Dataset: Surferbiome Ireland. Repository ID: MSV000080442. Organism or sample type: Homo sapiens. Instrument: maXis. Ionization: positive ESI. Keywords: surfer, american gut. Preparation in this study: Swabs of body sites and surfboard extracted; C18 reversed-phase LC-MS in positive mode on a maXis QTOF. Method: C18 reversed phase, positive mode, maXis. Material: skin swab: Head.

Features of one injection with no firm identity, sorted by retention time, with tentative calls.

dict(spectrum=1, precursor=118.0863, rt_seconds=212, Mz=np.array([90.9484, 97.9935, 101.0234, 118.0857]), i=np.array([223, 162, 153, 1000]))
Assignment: Tentative composition C5H12NO2+.

dict(spectrum=2, precursor=360.1807, rt_seconds=212, Mz=np.array([105.0319, 133.0955, 141.0931, 163.0747, 164.0801, 167.0723, 307.1917, 325.1646, 325.2024, 341.1995]), i=np.array([340, 94, 91, 1000, 139, 169, 161, 121, 91, 95]), ion=["", "", "", "C10H11O2+", "", "C12H9N+•", "", "", "", ""])
Assignment: Tentative composition C20H26NO5+.
Chance of each structure for C20H22O5 [M+NH4]+: Di(propylene glycol) dibenzoate, CC(COCC(C)OC(=O)c1ccccc1)OC(=O)c1ccccc1 0.21 | 2-(2-benzoyloxypropoxy)propyl benzoate, CC(COC(=O)c1ccccc1)OCC(C)OC(=O)c1ccccc1 0.03 | not listed 0.76

dict(spectrum=3, precursor=203.1279, rt_seconds=215, Mz=np.array([93.0675, 97.0631, 97.1004, 121.0987, 139.1111, 149.0952, 169.1203, 185.1183, 187.1337, 203.1284]), i=np.array([197, 97, 103, 121, 583, 94, 108, 192, 247, 1000]), ion=["", "", "C7H13+", "", "C9H15O+", "C10H13O+", "", "C10H17O3+", "", "C10H19O4+ precursor"])
Assignment: Ion C10H19O4+, likely [M+H]+ of C10H18O4; structure open.

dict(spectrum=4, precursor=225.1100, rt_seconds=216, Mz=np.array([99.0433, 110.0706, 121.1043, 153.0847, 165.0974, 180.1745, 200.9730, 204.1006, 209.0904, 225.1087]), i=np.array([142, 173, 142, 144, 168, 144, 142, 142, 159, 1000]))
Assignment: Composition C10H18NaO4+; not identified further. This ion alone may not settle the call. Much of the strong signal is not assigned to this ion.

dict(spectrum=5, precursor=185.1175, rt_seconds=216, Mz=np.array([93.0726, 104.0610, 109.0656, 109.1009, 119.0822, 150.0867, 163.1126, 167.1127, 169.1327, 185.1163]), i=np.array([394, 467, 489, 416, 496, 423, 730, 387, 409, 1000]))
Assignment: Ion C10H17O3+, likely [M+H]+ of C10H16O3; structure open. Much of the strong signal is not assigned to this ion.

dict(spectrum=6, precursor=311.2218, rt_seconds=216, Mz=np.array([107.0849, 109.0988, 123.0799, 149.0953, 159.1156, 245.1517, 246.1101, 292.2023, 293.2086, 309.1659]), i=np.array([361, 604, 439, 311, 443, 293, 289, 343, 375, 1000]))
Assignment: Tentative composition C18H31O4+.

dict(spectrum=7, precursor=155.1069, rt_seconds=217, Mz=np.array([93.0716, 95.0853, 96.0894, 99.0803, 109.1000, 113.0610, 127.1114, 127.1280, 137.0957, 155.1071]), i=np.array([130, 400, 117, 94, 343, 108, 114, 93, 204, 1000]), ion=["", "C7H11+", "", "C6H11O+", "", "", "C8H15O+", "", "C9H13O+", "C9H15O2+ precursor"])
Assignment: Ion C9H15O2+, likely [M+H]+ of C9H14O2; structure open. Class: Lactones. A better scan would help confirm this.
Chance of each structure for C9H14O2 [M+H]+: Octahydrocoumarin, trans-(-)-, O=C1CCC2CCCCC2O1 0.30 | 5-pent-1-enyloxolan-2-one, CCCC=CC1CCC(=O)O1 0.16 | 5-(3-methylbut-1-enyl)oxolan-2-one, CC(C)C=CC1CCC(=O)O1 0.04 | 5-(2,2-dimethylcyclopropyl)oxolan-2-one, CC1(C)CC1C1CCC(=O)O1 0.03 | not listed 0.47

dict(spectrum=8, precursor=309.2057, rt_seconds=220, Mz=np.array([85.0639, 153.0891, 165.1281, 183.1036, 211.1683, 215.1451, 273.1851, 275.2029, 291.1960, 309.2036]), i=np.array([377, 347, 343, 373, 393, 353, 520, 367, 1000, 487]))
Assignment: Tentative composition C18H29O4+. Much of the strong signal is not assigned to this ion.

dict(spectrum=9, precursor=283.1693, rt_seconds=221, Mz=np.array([107.0485, 108.0518, 133.0624, 141.0884, 147.0790, 175.1133, 183.0999, 189.1273, 190.1283, 283.1695]), i=np.array([1000, 60, 46, 32, 49, 40, 40, 159, 43, 535]), ion=["C7H7O+", "", "", "", "", "", "", "C13H17O+", "", "C19H23O2+ precursor"])
Assignment: Tentative composition C19H23O2+. A better scan would help confirm this.

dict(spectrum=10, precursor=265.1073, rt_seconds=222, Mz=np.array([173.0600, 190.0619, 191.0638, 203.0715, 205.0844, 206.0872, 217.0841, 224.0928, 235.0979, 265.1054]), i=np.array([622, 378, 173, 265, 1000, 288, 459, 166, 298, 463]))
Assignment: Composition C14H17O5+; not identified further. A better scan would help confirm this.

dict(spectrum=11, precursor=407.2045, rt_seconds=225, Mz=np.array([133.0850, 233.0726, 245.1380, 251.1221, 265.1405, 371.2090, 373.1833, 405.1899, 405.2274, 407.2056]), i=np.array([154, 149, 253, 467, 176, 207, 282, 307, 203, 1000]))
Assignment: Tentative composition C20H32NaO7+. This spectrum alone may not be enough to confirm it.

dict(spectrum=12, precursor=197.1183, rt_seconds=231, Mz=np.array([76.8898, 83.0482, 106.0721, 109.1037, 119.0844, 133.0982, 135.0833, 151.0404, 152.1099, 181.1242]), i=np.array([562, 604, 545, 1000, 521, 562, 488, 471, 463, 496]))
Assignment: Composition C11H17O3+; not identified further. A better scan would help confirm this. Much of the strong signal is not assigned to this ion.

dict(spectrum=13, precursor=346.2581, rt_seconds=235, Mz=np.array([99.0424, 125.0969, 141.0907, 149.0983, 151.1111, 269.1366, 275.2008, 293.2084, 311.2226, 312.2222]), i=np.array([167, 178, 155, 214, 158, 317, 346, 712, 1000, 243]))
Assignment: Tentative composition C18H36NO5+. A better scan would help confirm this.

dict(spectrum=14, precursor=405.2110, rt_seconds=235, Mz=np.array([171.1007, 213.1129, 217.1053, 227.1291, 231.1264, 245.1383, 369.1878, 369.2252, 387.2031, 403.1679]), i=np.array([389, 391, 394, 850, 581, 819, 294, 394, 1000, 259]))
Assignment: Composition C19H33O9+; not identified further. A better scan would help confirm this.

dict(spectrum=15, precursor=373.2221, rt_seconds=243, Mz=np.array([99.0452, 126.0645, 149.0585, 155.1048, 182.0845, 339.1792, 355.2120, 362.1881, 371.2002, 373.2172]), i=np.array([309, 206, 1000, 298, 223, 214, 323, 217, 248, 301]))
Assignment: Tentative composition C19H33O7+. This ion alone may not settle the call. Much of the strong signal is not assigned to this ion.

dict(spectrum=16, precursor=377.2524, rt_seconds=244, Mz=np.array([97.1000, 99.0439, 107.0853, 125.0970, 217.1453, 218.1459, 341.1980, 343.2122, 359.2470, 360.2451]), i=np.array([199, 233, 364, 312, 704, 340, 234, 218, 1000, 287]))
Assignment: Tentative composition C19H37O7+. A better scan would help confirm this. Much of the strong signal is not assigned to this ion.

dict(spectrum=17, precursor=132.1017, rt_seconds=246, Mz=np.array([85.9829, 86.0957, 87.1017, 95.0854, 103.0656, 132.1020]), i=np.array([110, 1000, 75, 193, 150, 915]), ion=["", "C5H12N+", "", "", "", "C6H14NO2+ precursor"])
Assignment: Ion C6H14NO2+, likely [M+H]+ of C6H13NO2; structure open. Class: Carboxylic acids and derivatives.
Chance of each structure for C6H13NO2 [M+H]+: Leucine, CC(C)CC(N)C(=O)O 0.26 | Isoleucine, CCC(C)C(N)C(=O)O 0.04 | not listed 0.70

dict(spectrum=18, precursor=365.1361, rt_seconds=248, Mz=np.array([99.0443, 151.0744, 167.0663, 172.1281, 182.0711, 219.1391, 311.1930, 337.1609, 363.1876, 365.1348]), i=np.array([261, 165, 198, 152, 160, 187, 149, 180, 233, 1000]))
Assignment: Composition C20H22NaO5+; not identified further. This ion alone may not settle the call.

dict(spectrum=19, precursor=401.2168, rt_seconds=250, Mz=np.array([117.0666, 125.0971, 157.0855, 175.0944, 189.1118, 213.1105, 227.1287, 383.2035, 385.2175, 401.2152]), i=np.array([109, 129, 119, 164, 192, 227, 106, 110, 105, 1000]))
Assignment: Tentative composition C20H33O8+. A better scan would help confirm this.

dict(spectrum=20, precursor=163.0756, rt_seconds=250, Mz=np.array([91.0545, 104.0588, 105.0333, 105.1281, 106.0362, 106.1456, 107.0527, 108.0856, 135.9369, 163.0760]), i=np.array([22, 24, 804, 16, 96, 10, 22, 21, 21, 1000]), ion=["", "", "C7H5O+", "", "", "", "", "", "", "C10H11O2+ precursor"])
Assignment: Composition C10H11O2+; not identified further. A better scan would help confirm this.
Chance of each structure for C10H10O2 [M+H]+: Benzoylacetone, CC(=O)CC(=O)c1ccccc1 0.26 | Allyl benzoate, C=CCOC(=O)c1ccccc1 0.18 | not listed 0.56

dict(spectrum=21, precursor=471.1991, rt_seconds=253, Mz=np.array([125.0939, 143.1043, 165.0896, 197.0441, 233.0798, 261.1085, 262.1142, 263.1195, 469.1779, 469.2417]), i=np.array([148, 173, 123, 142, 448, 1000, 133, 128, 161, 179]), ion=["C6H14NaO+", "", "C8H14NaO2+", "C9H9O5+", "", "C13H18NaO4+", "", "", "", ""])
Assignment: Tentative composition C24H32NaO8+.
Chance of each structure for C24H32O8 [M+Na]+: c1ccc2c(c1)OCCOCCOCCOc1ccccc1OCCOCCOCCO2 0.10 | not listed 0.90

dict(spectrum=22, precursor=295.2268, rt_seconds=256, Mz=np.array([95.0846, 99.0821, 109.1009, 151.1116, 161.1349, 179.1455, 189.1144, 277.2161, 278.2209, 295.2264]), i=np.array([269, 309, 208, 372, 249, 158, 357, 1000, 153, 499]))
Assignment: Composition C18H31O3+; not identified further.

dict(spectrum=23, precursor=315.1227, rt_seconds=257, Mz=np.array([105.0332, 111.0781, 149.0598, 150.0615, 163.1500, 165.1271, 213.1483, 277.2168, 278.2184, 296.2333]), i=np.array([173, 41, 1000, 148, 37, 40, 45, 40, 56, 39]), ion=["C7H5O+", "", "C9H9O2+", "", "", "", "", "", "", ""])
Assignment: Ion C18H19O5+, likely [M+H]+ of C18H18O5; structure open. A better scan would help confirm this.
Chance of each structure for C18H18O5 [M+H]+: Diethylene glycol dibenzoate, O=C(OCCOCCOC(=O)c1ccccc1)c1ccccc1 0.29 | not listed 0.71

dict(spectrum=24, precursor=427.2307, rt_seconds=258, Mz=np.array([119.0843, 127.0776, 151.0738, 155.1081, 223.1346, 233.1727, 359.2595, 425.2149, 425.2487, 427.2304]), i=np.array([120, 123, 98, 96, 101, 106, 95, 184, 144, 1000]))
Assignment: Composition C20H36NaO8+; not identified further. This ion alone may not settle the call.

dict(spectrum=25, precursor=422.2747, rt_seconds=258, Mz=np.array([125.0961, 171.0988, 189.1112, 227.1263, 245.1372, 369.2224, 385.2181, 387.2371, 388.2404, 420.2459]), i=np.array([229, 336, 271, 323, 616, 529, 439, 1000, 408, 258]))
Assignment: Composition C20H40NO8+; not identified further. A better scan would help confirm this.

dict(spectrum=26, precursor=217.1439, rt_seconds=260, Mz=np.array([97.1010, 107.0854, 125.0957, 153.0928, 154.0948, 171.1031, 171.1389, 189.1125, 199.1326, 217.1450]), i=np.array([261, 88, 241, 135, 57, 66, 86, 156, 178, 1000]), ion=["C7H13+", "C8H11+", "C8H13O+", "", "", "", "C10H19O2+", "C9H17O4+", "C11H19O3+", "C11H21O4+ precursor"])
Assignment: Ion C11H21O4+, likely [M+H]+ of C11H20O4; structure open.
Chance of each structure for C11H20O4 [M+H]+: azelaic acid monoethyl ester, CCOC(=O)CCCCCCCC(=O)O 0.38 | not listed 0.62

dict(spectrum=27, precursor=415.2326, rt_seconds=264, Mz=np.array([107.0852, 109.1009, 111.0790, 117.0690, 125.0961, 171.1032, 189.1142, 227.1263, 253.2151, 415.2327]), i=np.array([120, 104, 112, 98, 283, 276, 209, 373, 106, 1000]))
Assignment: Tentative composition C21H35O8+. Possibly formed in the source.

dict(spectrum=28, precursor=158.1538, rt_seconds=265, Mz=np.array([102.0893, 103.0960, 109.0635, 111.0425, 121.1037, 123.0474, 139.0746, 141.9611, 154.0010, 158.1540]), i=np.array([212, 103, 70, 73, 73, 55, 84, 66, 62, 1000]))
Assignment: Tentative composition C9H20NO+. A better scan would help confirm this.

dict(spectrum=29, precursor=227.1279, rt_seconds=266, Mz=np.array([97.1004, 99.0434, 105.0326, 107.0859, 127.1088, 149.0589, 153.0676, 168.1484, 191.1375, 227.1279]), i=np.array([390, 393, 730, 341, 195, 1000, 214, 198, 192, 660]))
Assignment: Composition C12H19O4+; not identified further.

dict(spectrum=30, precursor=489.2707, rt_seconds=267, Mz=np.array([125.0942, 163.1110, 175.1098, 227.1272, 228.1272, 245.1381, 283.1526, 301.1638, 453.2443, 471.2578]), i=np.array([236, 225, 243, 1000, 240, 526, 309, 309, 260, 545]), ion=["", "C11H15O+", "", "C12H19O4+", "", "C12H21O5+", "C15H23O5+", "C15H25O6+", "", "C24H39O9+"])
Assignment: Tentative composition C24H41O10+.

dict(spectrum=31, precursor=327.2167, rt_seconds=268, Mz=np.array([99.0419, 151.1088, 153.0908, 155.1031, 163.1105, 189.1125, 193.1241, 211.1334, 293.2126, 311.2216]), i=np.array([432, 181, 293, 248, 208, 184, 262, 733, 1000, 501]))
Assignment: Tentative composition C18H31O5+.

dict(spectrum=32, precursor=211.1329, rt_seconds=269, Mz=np.array([81.0710, 95.0486, 97.9897, 105.0319, 149.0592, 149.1339, 193.1460, 195.1344, 201.0941, 211.1350]), i=np.array([63, 63, 61, 516, 1000, 60, 54, 115, 57, 195]), ion=["", "C6H7O+", "", "", "C9H9O2+", "", "", "", "", "C12H19O3+ precursor"])
Assignment: Ion C12H19O3+, likely [M+H]+ of C12H18O3; structure open. A better scan would help confirm this.

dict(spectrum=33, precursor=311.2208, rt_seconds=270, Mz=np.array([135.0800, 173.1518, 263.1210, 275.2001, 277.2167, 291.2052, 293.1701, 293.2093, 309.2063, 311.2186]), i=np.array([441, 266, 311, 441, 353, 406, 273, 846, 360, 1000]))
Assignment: Losses from the precursor: H2O to 293.2093, 2 H2O to 275.2001. Tentative formulas, best first: C18H31O4+ (35% of fragment height). If C18H31O4+: main product ions: 293.2093 C18H29O3+, 275.2001 C18H27O2+, 135.0800 C9H11O+.

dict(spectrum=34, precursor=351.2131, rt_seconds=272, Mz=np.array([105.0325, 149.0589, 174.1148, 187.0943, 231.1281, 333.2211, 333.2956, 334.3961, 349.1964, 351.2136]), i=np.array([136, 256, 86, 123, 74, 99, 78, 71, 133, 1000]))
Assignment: Tentative composition C18H32NaO5+. This ion alone may not settle the call.
